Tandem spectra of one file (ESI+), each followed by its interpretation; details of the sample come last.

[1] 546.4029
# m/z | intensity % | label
133.0867 | 100 | 
291.2336 | 71 | C19H31O2+
247.2069 | 47 | C17H27O+
165.0919 | 40 | C10H13O2+
121.0655 | 34 | C8H9O+
177.1133 | 32 | 
209.1182 | 21 | C12H17O3+
403.2330 | 15 | 
147.0820 | 10 | C10H11O+
273.2258 | 6 | 
149.0978 | 6 | C10H13O+
191.1084 | 6 | C12H15O2+
315.1845 | 5 | 
208.0005 | 5 | 
480.8180 | 3 | 
271.1550 | 3 | 
302.0872 | 3 | 
405.2407 | 3 | 
-> Tentatively CCCCCCCCCc1ccc(OCCOCCOCCOCCOCCOCCOCCO)cc1 or a related isomer (C29H52O8, [M+NH4]+). Confidence 0.51. Retention 6.4 min.
Ranked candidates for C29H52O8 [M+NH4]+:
- CCCCCCCCCc1ccc(OCCOCCOCCOCCOCCOCCOCCO)cc1, p=21%
- CCCCCCC(C)(C)c1ccc(OCCOCCOCCOCCOCCOCCOCCO)cc1, p=17%
- something else, p=62%

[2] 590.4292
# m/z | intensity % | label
133.0867 | 100 | 
291.2336 | 81 | C19H31O2+
247.2072 | 42 | C17H27O+
165.0920 | 31 | C10H13O2+
103.0397 | 30 | C4H7O3+
177.1130 | 25 | 
121.0652 | 22 | C8H9O+
209.1183 | 16 | C12H17O3+
147.0820 | 10 | C10H11O+
447.2664 | 7 | 
277.2191 | 6 | 
149.0975 | 6 | C10H13O+
233.1913 | 5 | C16H25O+
273.2248 | 4 | 
323.9847 | 4 | 
131.0717 | 4 | 
487.7321 | 3 | 
289.2565 | 3 | 
-> Tentatively CCCCCCCCCc1ccc(OCCOCCOCCOCCOCCOCCOCCOCCO)cc1 or a related isomer (C31H56O9, [M+NH4]+). Confidence 0.51. Retention 6.5 min.
Ranked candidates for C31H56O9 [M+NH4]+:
- CCCCCCCCCc1ccc(OCCOCCOCCOCCOCCOCCOCCOCCO)cc1, p=22%
- CCCCCCC(C)(C)c1ccc(OCCOCCOCCOCCOCCOCCOCCOCCO)cc1, p=11%
- something else, p=67%

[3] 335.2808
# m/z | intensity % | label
133.0866 | 100 | 
195.1238 | 50 | C8H19O5+
177.1133 | 16 | 
151.0973 | 16 | C6H15O4+
107.0707 | 12 | C4H11O3+
335.2771 | 5 | C18H39O5+ (precursor)
141.1651 | 5 | C10H21+
97.1020 | 4 | 
229.2185 | 3 | 
99.1177 | 3 | 
117.0923 | 3 | 
-> Tentatively 2-[2-[2-(2-decoxyethoxy)ethoxy]ethoxy]ethanol, CCCCCCCCCCOCCOCCOCCOCCO or a related isomer (C18H38O5, [M+H]+). Class: Organooxygen compounds. Confidence 0.63. Retention 6.5 min.
Ranked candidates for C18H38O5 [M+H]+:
- 2-[2-[2-(2-decoxyethoxy)ethoxy]ethoxy]ethanol, CCCCCCCCCCOCCOCCOCCOCCO, p=63%
- 2-[2-[2-[2-(8-methylnonoxy)ethoxy]ethoxy]ethoxy]ethanol, CC(C)CCCCCCCOCCOCCOCCOCCO, p=5%
- something else, p=32%

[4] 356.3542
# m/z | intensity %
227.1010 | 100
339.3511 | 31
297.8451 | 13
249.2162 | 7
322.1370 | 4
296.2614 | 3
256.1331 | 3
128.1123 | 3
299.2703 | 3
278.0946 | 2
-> Tentative composition C22H46NO2+. Much of the strong signal is not assigned to this ion. Retention 6.6 min.

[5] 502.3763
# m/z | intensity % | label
133.0866 | 100 | 
291.2334 | 68 | 
165.0921 | 61 | C10H13O2+
359.2076 | 48 | C18H31O7+
121.0656 | 44 | C8H9O+
247.2071 | 44 | C17H27O+
209.1184 | 34 | C12H17O3+
177.1129 | 26 | 
264.2705 | 12 | C18H34N+
147.0814 | 12 | C10H11O+
271.1559 | 11 | C14H23O5+
485.3515 | 6 | 
149.0971 | 5 | C10H13O+
253.1451 | 4 | 
315.1847 | 4 | 
481.5196 | 4 | 
436.4045 | 3 | 
221.1395 | 3 | 
-> Tentatively CCCCCCCCCc1ccc(OCCOCCOCCOCCOCCOCCO)cc1 or a related isomer (C27H48O7, [M+NH4]+). Class: Benzene and substituted derivatives. Confidence 0.51. Retention 6.6 min.
Ranked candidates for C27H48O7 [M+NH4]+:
- CCCCCCCCCc1ccc(OCCOCCOCCOCCOCCOCCO)cc1, p=37%
- CCCCCCC(C)(C)c1ccc(OCCOCCOCCOCCOCCOCCO)cc1, p=29%
- CCC(C)CCC(CC)c1ccc(OCCOCCOCCOCCOCCOCCO)cc1, p=4%
- something else, p=30%

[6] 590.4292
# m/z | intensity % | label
133.0867 | 100 | 
291.2336 | 73 | C19H31O2+
247.2071 | 40 | C17H27O+
165.0921 | 28 | C10H13O2+
121.0655 | 23 | C8H9O+
177.1133 | 20 | 
209.1186 | 16 | C12H17O3+
149.0979 | 6 | 
147.0821 | 6 | C10H11O+
191.1086 | 5 | C12H15O2+
447.2651 | 4 | 
273.2239 | 4 | 
403.2399 | 4 | 
163.1136 | 4 | 
335.2604 | 3 | 
271.1568 | 3 | 
131.0712 | 3 | 
221.1391 | 3 | 
-> Tentatively CCCCCCCCCc1ccc(OCCOCCOCCOCCOCCOCCOCCOCCO)cc1 or a related isomer (C31H56O9, [M+NH4]+). Confidence 0.52. Retention 6.6 min.
Ranked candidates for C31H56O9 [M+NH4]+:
- CCCCCCCCCc1ccc(OCCOCCOCCOCCOCCOCCOCCOCCO)cc1, p=29%
- CCC(C)CCC(CC)c1ccc(OCCOCCOCCOCCOCCOCCOCCOCCO)cc1, p=4%
- CCCCCCC(C)(C)c1ccc(OCCOCCOCCOCCOCCOCCOCCOCCO)cc1, p=4%
- CCCCC(CCCC)c1ccc(OCCOCCOCCOCCOCCOCCOCCOCCO)cc1, p=3%
- something else, p=60%

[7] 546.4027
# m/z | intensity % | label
133.0868 | 100 | 
291.2339 | 68 | C19H31O2+
247.2075 | 45 | C17H27O+
165.0919 | 38 | C10H13O2+
121.0656 | 33 | C8H9O+
209.1185 | 22 | C12H17O3+
177.1132 | 22 | 
103.0397 | 19 | C4H7O3+
403.2333 | 13 | 
147.0817 | 12 | C10H11O+
191.1077 | 6 | C12H15O2+
277.2185 | 5 | C18H29O2+
149.0976 | 5 | C10H13O+
184.0749 | 4 | 
335.2597 | 4 | 
131.0710 | 4 | C6H11O3+
221.1394 | 4 | 
529.3772 | 4 | 
-> Tentatively CCCCCCCCCc1ccc(OCCOCCOCCOCCOCCOCCOCCO)cc1 or a related isomer (C29H52O8, [M+NH4]+). Confidence 0.51. Retention 6.6 min.
Ranked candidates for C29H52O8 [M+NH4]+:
- CCCCCCCCCc1ccc(OCCOCCOCCOCCOCCOCCOCCO)cc1, p=21%
- CCCCCCC(C)(C)c1ccc(OCCOCCOCCOCCOCCOCCOCCO)cc1, p=17%
- something else, p=62%

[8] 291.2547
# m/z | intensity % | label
151.0967 | 100 | C6H15O4+
133.0865 | 56 | 
247.2068 | 41 | 
291.2508 | 19 | 
192.0660 | 19 | 
260.1874 | 15 | 
268.1008 | 15 | 
-> Ion C16H35O4+, likely [M+H]+ of C16H34O4; structure open. A better scan would help confirm this. Confidence 0.81. Retention 6.7 min.
Ranked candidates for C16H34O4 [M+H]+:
- 2-[2-(2-decoxyethoxy)ethoxy]ethanol, CCCCCCCCCCOCCOCCOCCO, p=21%
- 2-[2-(2-decan-5-yloxyethoxy)ethoxy]ethanol, CCCCCC(CCCC)OCCOCCOCCO, p=3%
- something else, p=76%

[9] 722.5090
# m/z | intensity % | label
133.0867 | 100 | C6H13O3+
291.2336 | 73 | C19H31O2+
247.2077 | 43 | C17H27O+
177.1134 | 21 | C8H17O4+
165.0913 | 15 | C10H13O2+
147.0808 | 12 | C10H11O+
121.0649 | 11 | C8H9O+
273.2207 | 9 | 
131.0703 | 9 | C6H11O3+
386.0452 | 5 | 
531.6531 | 5 | 
436.9345 | 5 | 
689.7069 | 5 | 
366.9351 | 5 | 
640.2057 | 4 | 
439.5095 | 4 | 
398.1675 | 4 | C15H28NO11+
472.9040 | 4 | 
-> Tentatively CCCCCCCCCc1ccc(OCCOCCOCCOCCOCCOCCOCCOCCOCCOCCOCCO)cc1 or a related isomer (C37H68O12, [M+NH4]+). Class: Phenol ethers. Confidence 0.52. Retention 6.7 min.
Ranked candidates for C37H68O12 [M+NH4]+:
- CCCCCCCCCc1ccc(OCCOCCOCCOCCOCCOCCOCCOCCOCCOCCOCCO)cc1, p=39%
- CCCCCCC(C)(C)c1ccc(OCCOCCOCCOCCOCCOCCOCCOCCOCCOCCOCCO)cc1, p=5%
- CCC(C)CCC(CC)c1ccc(OCCOCCOCCOCCOCCOCCOCCOCCOCCOCCOCCO)cc1, p=5%
- CCCCCC(C)(CC)c1ccc(OCCOCCOCCOCCOCCOCCOCCOCCOCCOCCOCCO)cc1, p=4%
- something else, p=47%

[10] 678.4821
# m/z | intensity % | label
133.0869 | 100 | C6H13O3+
291.2338 | 60 | C19H31O2+
247.2072 | 43 | C17H27O+
165.0920 | 23 | C10H13O2+
177.1138 | 17 | C8H17O4+
121.0657 | 14 | C8H9O+
209.1175 | 8 | C12H17O3+
149.0969 | 8 | C10H13O+
131.0706 | 7 | C6H11O3+
273.2228 | 7 | C19H29O+
191.1080 | 6 | C12H15O2+
147.0809 | 6 | C10H11O+
184.0741 | 6 | 
135.0808 | 5 | C9H11O+
289.2548 | 4 | 
311.0855 | 3 | 
447.2020 | 3 | 
345.0112 | 3 | 
-> Tentatively CCCCCCCCCc1ccc(OCCOCCOCCOCCOCCOCCOCCOCCOCCOCCO)cc1 or a related isomer (C35H64O11, [M+NH4]+). Class: Phenol ethers. Confidence 0.52. Retention 6.7 min.
Ranked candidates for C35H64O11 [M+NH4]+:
- CCCCCCCCCc1ccc(OCCOCCOCCOCCOCCOCCOCCOCCOCCOCCO)cc1, p=34%
- CC(C)CC(C)CC(C)c1ccc(OCCOCCOCCOCCOCCOCCOCCOCCOCCOCCO)cc1, p=6%
- CCC(C)CCC(CC)c1ccc(OCCOCCOCCOCCOCCOCCOCCOCCOCCOCCO)cc1, p=6%
- CCCCCCC(C)(C)c1ccc(OCCOCCOCCOCCOCCOCCOCCOCCOCCOCCO)cc1, p=4%
- CC(C)CCCCCCc1ccc(OCCOCCOCCOCCOCCOCCOCCOCCOCCOCCO)cc1, p=3%
- something else, p=47%

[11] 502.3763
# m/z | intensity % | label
133.0866 | 100 | 
165.0920 | 71 | C10H13O2+
291.2335 | 69 | 
121.0654 | 47 | C8H9O+
359.2084 | 42 | C18H31O7+
247.2068 | 42 | C17H27O+
209.1184 | 36 | C12H17O3+
177.1129 | 28 | 
103.0393 | 25 | C4H7O3+
147.0812 | 12 | C10H11O+
271.1566 | 9 | 
485.3534 | 8 | 
315.1850 | 7 | 
264.2726 | 5 | 
335.2608 | 5 | 
191.1090 | 5 | 
277.2189 | 5 | 
253.1470 | 4 | 
-> Tentatively CCCCCCCCCc1ccc(OCCOCCOCCOCCOCCOCCO)cc1 or a related isomer (C27H48O7, [M+NH4]+). Class: Benzene and substituted derivatives. Confidence 0.51. Retention 6.8 min.
Ranked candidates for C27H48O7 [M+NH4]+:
- CCCCCCCCCc1ccc(OCCOCCOCCOCCOCCOCCO)cc1, p=37%
- CCCCCCC(C)(C)c1ccc(OCCOCCOCCOCCOCCOCCO)cc1, p=29%
- CCC(C)CCC(CC)c1ccc(OCCOCCOCCOCCOCCOCCO)cc1, p=4%
- something else, p=30%

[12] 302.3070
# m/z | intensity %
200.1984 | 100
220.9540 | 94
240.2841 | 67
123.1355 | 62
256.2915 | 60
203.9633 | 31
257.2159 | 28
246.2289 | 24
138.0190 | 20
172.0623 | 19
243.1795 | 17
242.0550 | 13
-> Ion formula C18H40NO2+; adduct and structure open. Much of the strong signal is not assigned to this ion. Retention 6.8 min.

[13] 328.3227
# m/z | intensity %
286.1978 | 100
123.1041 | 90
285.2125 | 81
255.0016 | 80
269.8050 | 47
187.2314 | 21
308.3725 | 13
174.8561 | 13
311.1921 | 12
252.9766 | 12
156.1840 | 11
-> Ion formula C20H42NO2+; adduct and structure open. Much of the strong signal is not assigned to this ion. Retention 6.8 min.

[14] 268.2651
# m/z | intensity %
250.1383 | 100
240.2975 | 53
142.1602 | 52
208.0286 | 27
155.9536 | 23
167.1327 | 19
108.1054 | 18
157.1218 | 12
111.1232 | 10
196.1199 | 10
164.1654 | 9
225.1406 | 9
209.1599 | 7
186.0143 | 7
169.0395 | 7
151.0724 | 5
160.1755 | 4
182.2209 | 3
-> Tentative composition C17H34NO+. A better scan would help confirm this. Much of the strong signal is not assigned to this ion. Retention 6.9 min.

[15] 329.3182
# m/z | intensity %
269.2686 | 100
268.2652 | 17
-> Ion formula C19H41N2O2+; adduct and structure open. A better scan would help confirm this. Much of the strong signal is not assigned to this ion. Retention 6.9 min.

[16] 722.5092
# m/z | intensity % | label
133.0867 | 100 | C6H13O3+
291.2339 | 60 | C19H31O2+
247.2075 | 45 | C17H27O+
177.1137 | 20 | C8H17O4+
121.0653 | 15 | C8H9O+
165.0911 | 10 | C10H13O2+
147.0813 | 9 | C10H11O+
273.2231 | 7 | C19H29O+
167.1077 | 6 | C10H15O2+
131.0709 | 5 | C6H11O3+
99.9979 | 5 | 
469.2813 | 5 | 
158.0903 | 5 | 
554.1079 | 5 | 
156.9072 | 5 | 
149.0966 | 5 | C10H13O+
154.1891 | 5 | 
319.3369 | 4 | C23H43+
-> Tentatively CCCCCCCCCc1ccc(OCCOCCOCCOCCOCCOCCOCCOCCOCCOCCOCCO)cc1 or a related isomer (C37H68O12, [M+NH4]+). Confidence 0.52. Retention 6.9 min.
Ranked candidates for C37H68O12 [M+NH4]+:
- CCCCCCCCCc1ccc(OCCOCCOCCOCCOCCOCCOCCOCCOCCOCCOCCO)cc1, p=39%
- CCCCCCC(C)(C)c1ccc(OCCOCCOCCOCCOCCOCCOCCOCCOCCOCCOCCO)cc1, p=5%
- CCC(C)CCC(CC)c1ccc(OCCOCCOCCOCCOCCOCCOCCOCCOCCOCCOCCO)cc1, p=5%
- CCCCCC(C)(CC)c1ccc(OCCOCCOCCOCCOCCOCCOCCOCCOCCOCCOCCO)cc1, p=4%
- something else, p=47%

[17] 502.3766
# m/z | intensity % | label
133.0867 | 100 | 
359.2086 | 88 | C18H31O7+
361.2758 | 77 | 
291.2336 | 73 | 
165.0920 | 50 | C10H13O2+
485.3499 | 37 | C27H49O7+ loss of NH3
177.1133 | 33 | 
209.1183 | 29 | C12H17O3+
247.2072 | 28 | C17H27O+
121.0654 | 25 | C8H9O+
271.1569 | 13 | 
335.2600 | 9 | 
315.1802 | 9 | 
147.0811 | 9 | C10H11O+
273.2234 | 7 | C19H29O+
203.1819 | 6 | 
264.2710 | 5 | C18H34N+
221.1404 | 5 | 
-> Tentatively CCCCCCCCCc1ccc(OCCOCCOCCOCCOCCOCCO)cc1 or a related isomer (C27H48O7, [M+NH4]+). Confidence 0.51. Retention 6.9 min.
Ranked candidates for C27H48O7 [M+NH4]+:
- CCCCCCCCCc1ccc(OCCOCCOCCOCCOCCOCCO)cc1, p=21%
- CCCCCCC(C)(C)c1ccc(OCCOCCOCCOCCOCCOCCO)cc1, p=9%
- something else, p=70%

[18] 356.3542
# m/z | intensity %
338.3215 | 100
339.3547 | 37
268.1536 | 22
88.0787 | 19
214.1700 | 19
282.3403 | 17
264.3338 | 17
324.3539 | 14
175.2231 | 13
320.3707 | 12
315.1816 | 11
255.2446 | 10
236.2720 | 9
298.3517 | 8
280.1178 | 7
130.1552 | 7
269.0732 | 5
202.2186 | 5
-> Ion formula C22H46NO2+; adduct and structure open. Much of the strong signal is not assigned to this ion. Retention 6.9 min.

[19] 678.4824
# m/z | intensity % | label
133.0867 | 100 | C6H13O3+
291.2335 | 66 | C19H31O2+
247.2067 | 41 | C17H27O+
177.1133 | 27 | C8H17O4+
165.0921 | 20 | C10H13O2+
121.0657 | 16 | C8H9O+
147.0812 | 12 | C10H11O+
209.1195 | 10 | 
131.0713 | 10 | C6H11O3+
273.2234 | 9 | C19H29O+
211.1354 | 7 | 
149.0973 | 6 | C10H13O+
184.0754 | 6 | 
193.1236 | 5 | C12H17O2+
191.1098 | 5 | 
276.9763 | 4 | 
556.1328 | 4 | 
309.1960 | 3 | 
-> Tentatively CCCCCCCCCc1ccc(OCCOCCOCCOCCOCCOCCOCCOCCOCCOCCO)cc1 or a related isomer (C35H64O11, [M+NH4]+). Class: Phenol ethers. Confidence 0.52. Retention 6.9 min.
Ranked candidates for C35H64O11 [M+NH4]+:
- CCCCCCCCCc1ccc(OCCOCCOCCOCCOCCOCCOCCOCCOCCOCCO)cc1, p=34%
- CC(C)CC(C)CC(C)c1ccc(OCCOCCOCCOCCOCCOCCOCCOCCOCCOCCO)cc1, p=6%
- CCC(C)CCC(CC)c1ccc(OCCOCCOCCOCCOCCOCCOCCOCCOCCOCCO)cc1, p=6%
- CCCCCCC(C)(C)c1ccc(OCCOCCOCCOCCOCCOCCOCCOCCOCCOCCO)cc1, p=4%
- CC(C)CCCCCCc1ccc(OCCOCCOCCOCCOCCOCCOCCOCCOCCOCCO)cc1, p=3%
- something else, p=47%

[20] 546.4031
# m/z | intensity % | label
133.0867 | 100 | 
291.2336 | 72 | C19H31O2+
247.2069 | 38 | C17H27O+
165.0920 | 35 | C10H13O2+
121.0655 | 28 | C8H9O+
177.1131 | 22 | 
209.1184 | 20 | C12H17O3+
403.2353 | 16 | C20H35O8+
147.0816 | 8 | C10H11O+
273.2232 | 6 | C19H29O+
529.3804 | 6 | 
149.0972 | 6 | C10H13O+
335.2603 | 6 | 
315.1832 | 5 | 
191.1076 | 4 | C12H15O2+
131.0706 | 4 | C6H11O3+
221.1391 | 4 | 
163.1127 | 4 | 
-> Tentatively CCCCCCCCCc1ccc(OCCOCCOCCOCCOCCOCCOCCO)cc1 or a related isomer (C29H52O8, [M+NH4]+). Confidence 0.51. Retention 7.0 min.
Ranked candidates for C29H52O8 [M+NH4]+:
- CCCCCCCCCc1ccc(OCCOCCOCCOCCOCCOCCOCCO)cc1, p=21%
- CCCCCCC(C)(C)c1ccc(OCCOCCOCCOCCOCCOCCOCCO)cc1, p=17%
- something else, p=62%

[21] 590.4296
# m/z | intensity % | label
133.0867 | 100 | 
291.2333 | 72 | C19H31O2+
247.2068 | 48 | C17H27O+
165.0919 | 27 | C10H13O2+
177.1131 | 27 | 
121.0653 | 25 | C8H9O+
209.1182 | 14 | C12H17O3+
147.0813 | 11 | C10H11O+
471.2687 | 9 | 
273.2242 | 7 | 
447.2635 | 6 | 
131.0713 | 6 | C6H11O3+
191.1087 | 5 | 
149.0974 | 5 | C10H13O+
335.2611 | 4 | 
167.1079 | 4 | C10H15O2+
193.1240 | 4 | 
135.0824 | 4 | 
-> Tentatively CCCCCCCCCc1ccc(OCCOCCOCCOCCOCCOCCOCCOCCO)cc1 or a related isomer (C31H56O9, [M+NH4]+). Confidence 0.52. Retention 7.0 min.
Ranked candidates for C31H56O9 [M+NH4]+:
- CCCCCCCCCc1ccc(OCCOCCOCCOCCOCCOCCOCCOCCO)cc1, p=32%
- CCCCCCC(C)(C)c1ccc(OCCOCCOCCOCCOCCOCCOCCOCCO)cc1, p=6%
- CCC(C)CCC(CC)c1ccc(OCCOCCOCCOCCOCCOCCOCCOCCO)cc1, p=4%
- CCCCC(CCCC)c1ccc(OCCOCCOCCOCCOCCOCCOCCOCCO)cc1, p=4%
- CCCCCC(C)(CC)c1ccc(OCCOCCOCCOCCOCCOCCOCCOCCO)cc1, p=3%
- something else, p=51%

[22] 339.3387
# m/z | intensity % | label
84.0452 | 100 | C4H6NO+
114.0609 | 23 | 
321.3610 | 16 | 
266.2805 | 14 | 
-> Tentative composition C21H43N2O+. A better scan would help confirm this. Confidence 0.86. Retention 7.0 min.

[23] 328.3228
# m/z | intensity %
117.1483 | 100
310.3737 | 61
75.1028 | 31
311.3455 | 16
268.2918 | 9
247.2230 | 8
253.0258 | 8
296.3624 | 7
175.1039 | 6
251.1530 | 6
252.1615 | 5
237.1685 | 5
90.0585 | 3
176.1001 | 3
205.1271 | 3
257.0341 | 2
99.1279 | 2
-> Tentative composition C20H42NO2+. Much of the strong signal is not assigned to this ion. Retention 7.0 min.

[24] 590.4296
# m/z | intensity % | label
133.0867 | 100 | 
291.2334 | 76 | C19H31O2+
247.2069 | 47 | C17H27O+
165.0919 | 30 | C10H13O2+
177.1131 | 22 | 
121.0653 | 22 | C8H9O+
209.1188 | 15 | C12H17O3+
147.0812 | 13 | C10H11O+
191.1090 | 6 | 
335.2628 | 6 | 
447.2643 | 5 | 
131.0715 | 5 | C6H11O3+
273.2234 | 4 | C19H29O+
403.2398 | 3 | 
354.2512 | 2 | 
291.2638 | 2 | 
193.1250 | 2 | 
457.4124 | 2 | 
-> Tentatively CCCCCCCCCc1ccc(OCCOCCOCCOCCOCCOCCOCCOCCO)cc1 or a related isomer (C31H56O9, [M+NH4]+). Confidence 0.52. Retention 7.1 min.
Ranked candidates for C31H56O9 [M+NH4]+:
- CCCCCCCCCc1ccc(OCCOCCOCCOCCOCCOCCOCCOCCO)cc1, p=29%
- CCC(C)CCC(CC)c1ccc(OCCOCCOCCOCCOCCOCCOCCOCCO)cc1, p=4%
- CCCCCCC(C)(C)c1ccc(OCCOCCOCCOCCOCCOCCOCCOCCO)cc1, p=4%
- CCCCC(CCCC)c1ccc(OCCOCCOCCOCCOCCOCCOCCOCCO)cc1, p=3%
- something else, p=60%

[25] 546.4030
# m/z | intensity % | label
133.0867 | 100 | 
291.2336 | 76 | C19H31O2+
247.2072 | 46 | C17H27O+
165.0920 | 38 | C10H13O2+
121.0655 | 31 | C8H9O+
177.1131 | 28 | 
403.2357 | 22 | C20H35O8+
184.0743 | 20 | C9H12O4+•
209.1182 | 18 | C12H17O3+
147.0813 | 11 | C10H11O+
335.2608 | 6 | 
191.1085 | 6 | C12H15O2+
149.0976 | 6 | C10H13O+
485.2097 | 5 | 
131.0714 | 5 | C6H11O3+
529.3781 | 5 | 
273.2239 | 4 | 
193.1241 | 4 | C12H17O2+
-> Tentatively CCCCCCCCCc1ccc(OCCOCCOCCOCCOCCOCCOCCO)cc1 or a related isomer (C29H52O8, [M+NH4]+). Confidence 0.51. Retention 7.1 min.
Ranked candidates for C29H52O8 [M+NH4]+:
- CCCCCCCCCc1ccc(OCCOCCOCCOCCOCCOCCOCCO)cc1, p=21%
- CCCCCCC(C)(C)c1ccc(OCCOCCOCCOCCOCCOCCOCCO)cc1, p=17%
- something else, p=62%

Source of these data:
Source: Homo sapiens
Mass spectrometer: LTQ Orbitrap Velos
Preparation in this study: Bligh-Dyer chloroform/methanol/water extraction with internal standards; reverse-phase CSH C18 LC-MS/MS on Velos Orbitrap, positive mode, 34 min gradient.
Strain: HEK293T
Time: 48 h
Treatment: viral protein orf10 plasmid
Material: cells
Dataset: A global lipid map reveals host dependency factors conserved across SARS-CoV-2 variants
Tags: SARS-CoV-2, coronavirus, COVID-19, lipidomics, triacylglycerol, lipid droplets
